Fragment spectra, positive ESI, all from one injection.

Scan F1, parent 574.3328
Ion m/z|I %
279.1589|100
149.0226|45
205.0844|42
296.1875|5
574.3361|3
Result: Tentative formulas, best first: C30H49NNaO8+ 0.25. It comes off at 10.5 min.

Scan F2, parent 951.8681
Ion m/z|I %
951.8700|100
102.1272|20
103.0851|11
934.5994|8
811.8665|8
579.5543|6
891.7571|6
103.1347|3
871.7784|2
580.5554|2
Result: Fragments with one fitting formula: 103.0851 C4H11N2O+, 102.1272 C6H16N+. It comes off at 11.0 min.

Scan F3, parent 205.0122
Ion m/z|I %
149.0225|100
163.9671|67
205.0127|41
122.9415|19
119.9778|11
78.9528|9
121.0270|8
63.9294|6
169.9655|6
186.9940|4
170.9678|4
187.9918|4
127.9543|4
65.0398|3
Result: Likely formula C10H4O5 ([M+H]+, ion C10H5O5+). It comes off at 11.3 min.
Peaks:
- 121.0270 C7H5O2+ (loss of C3O3)
- 149.0225 C8H5O3+ (loss of C2O2)
- 205.0127 precursor

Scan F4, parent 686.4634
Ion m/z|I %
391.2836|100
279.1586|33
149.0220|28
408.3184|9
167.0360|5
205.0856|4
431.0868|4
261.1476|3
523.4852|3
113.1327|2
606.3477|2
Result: Ion formula probably C40H64NO8+. Another ion of the same compound would help confirm this. It comes off at 11.3 min.
Peaks:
- 149.0220 C8H5O3+
- 205.0856 C12H13O3+
- 279.1586 C16H23O4+
- 391.2836 C24H39O4+

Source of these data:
Study design: Huh-7 (HuH-7 Lok) hepatoma cells with stable overexpression or shRNA knockdown of NAFLD-associated genes (GCKR, PPP1R3B, TM6SF2) were lipid-starved and loaded with oleic acid. Untargeted lipidomics compares each modified line with its vector or non-targeting control.
This injection: method: positive mode QTOF lipidomics; material: lipid standard mixture; run type: standard
Data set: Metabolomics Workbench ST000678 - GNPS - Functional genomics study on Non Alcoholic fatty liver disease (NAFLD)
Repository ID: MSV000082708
